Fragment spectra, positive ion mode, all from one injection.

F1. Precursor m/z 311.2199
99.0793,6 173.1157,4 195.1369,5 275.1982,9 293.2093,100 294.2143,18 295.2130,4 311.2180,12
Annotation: Likely formula C18H30O4 ([M+H]+, ion C18H31O4+). (p = 0.84). RT 5.5 min.
Annotated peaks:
99.0793 C6H11O+
173.1157 C9H17O3+
195.1369 C12H19O2+
275.1982 C18H27O2+
293.2093 C18H29O3+

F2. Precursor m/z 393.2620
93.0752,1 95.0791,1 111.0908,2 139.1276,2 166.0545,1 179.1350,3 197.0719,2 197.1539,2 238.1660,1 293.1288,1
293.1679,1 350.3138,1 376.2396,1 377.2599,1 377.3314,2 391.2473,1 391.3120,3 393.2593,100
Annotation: Mass differences fit NH3 to 376.2396. RT 5.6 min.

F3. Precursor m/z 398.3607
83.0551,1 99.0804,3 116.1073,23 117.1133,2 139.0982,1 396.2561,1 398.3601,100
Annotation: Likely formula C24H47NO3 ([M+H]+, ion C24H48NO3+). (p = 0.79). RT 5.5 min.
Annotated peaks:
99.0804 C6H11O+
116.1073 C6H14NO+
398.3601 C24H48NO3+ precursor

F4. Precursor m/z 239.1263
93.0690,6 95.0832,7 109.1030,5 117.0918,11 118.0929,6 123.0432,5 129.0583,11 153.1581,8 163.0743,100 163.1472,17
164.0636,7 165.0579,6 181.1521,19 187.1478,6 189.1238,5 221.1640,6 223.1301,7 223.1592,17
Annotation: Likely formula C13H18O4 ([M+H]+, ion C13H19O4+). This scan alone may not settle the call. (p = 0.89). RT 5.5 min.
Annotated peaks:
93.0690 C7H9+
109.1030 C8H13+
117.0918 C6H13O2+
123.0432 C7H7O2+
163.0743 C10H11O2+

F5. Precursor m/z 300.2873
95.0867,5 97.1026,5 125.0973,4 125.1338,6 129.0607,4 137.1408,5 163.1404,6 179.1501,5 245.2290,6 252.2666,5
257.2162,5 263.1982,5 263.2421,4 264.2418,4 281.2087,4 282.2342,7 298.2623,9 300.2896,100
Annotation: Ion formula probably C18H38NO2+. RT 5.5 min.

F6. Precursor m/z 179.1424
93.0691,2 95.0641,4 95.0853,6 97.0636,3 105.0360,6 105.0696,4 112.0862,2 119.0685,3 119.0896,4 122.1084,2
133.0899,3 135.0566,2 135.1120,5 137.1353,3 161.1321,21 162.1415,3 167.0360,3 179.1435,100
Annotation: Likely formula C12H18O ([M+H]+, ion C12H19O+). (p = 0.73). RT 5.5 min.
Possible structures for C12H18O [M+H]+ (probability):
2-cyclohexylidenecyclohexan-1-one, O=C1CCCCC1=C1CCCCC1: 0.09
8,8a-dimethyl-2,3,4,4a,5,8-hexahydronaphthalen-1-one, CC1C=CCC2CCCC(=O)C12C: 0.08
Bicyclo[4.3.0]nonan-2-one, 8-isopropylidene-, CC(C)=C1CC2CCCC(=O)C2C1: 0.07
C=CC12CCCCC1C1OC1CC2: 0.04
other: 0.72
Annotated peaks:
93.0691 C7H9+
95.0853 C7H11+
97.0636 C6H9O+
105.0696 C8H9+
161.1321 C12H17+
179.1435 C12H19O+ precursor

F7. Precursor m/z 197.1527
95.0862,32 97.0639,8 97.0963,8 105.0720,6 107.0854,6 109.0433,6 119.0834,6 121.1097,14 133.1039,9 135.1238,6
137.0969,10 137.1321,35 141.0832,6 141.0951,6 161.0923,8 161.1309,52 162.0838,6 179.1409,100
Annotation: Likely formula C12H20O2 ([M+H]+, ion C12H21O2+). (p = 0.91). RT 5.5 min.
Possible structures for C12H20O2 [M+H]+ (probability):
6-Dodecen-4-olide, CCCCCC=CCC1CCC(=O)O1: 0.32
6,6,10-trimethyl-1-oxaspiro[4.5]decan-2-one, CC1CCCC(C)(C)C12CCC(=O)O2: 0.12
5-[(E)-oct-3-enyl]oxolan-2-one, CCCCC=CCCC1CCC(=O)O1: 0.07
other: 0.49
Annotated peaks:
95.0862 C7H11+
97.0639 C6H9O+
107.0854 C8H11+
137.0969 C9H13O+
137.1321 C10H17+
161.1309 C12H17+

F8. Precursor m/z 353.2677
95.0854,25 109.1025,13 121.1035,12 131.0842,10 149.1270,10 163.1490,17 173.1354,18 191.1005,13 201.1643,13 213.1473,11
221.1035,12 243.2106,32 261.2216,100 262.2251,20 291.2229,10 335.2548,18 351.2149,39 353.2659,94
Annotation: Likely formula C21H36O4 ([M+H]+, ion C21H37O4+). (p = 0.74). RT 5.5 min.
Annotated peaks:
95.0854 C7H11+
109.1025 C8H13+
131.0842 C10H11+
163.1490 C12H19+
213.1473 C12H21O3+
243.2106 C18H27+
261.2216 C18H29O+
335.2548 C21H35O3+
353.2659 C21H37O4+ precursor

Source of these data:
Species: Homo sapiens
MS platform: maXis
Clinical group: deceased
Method: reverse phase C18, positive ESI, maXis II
Extract: 80% methanol
Material: skin swab
Treatment: decomposition of donor body outdoors
Title: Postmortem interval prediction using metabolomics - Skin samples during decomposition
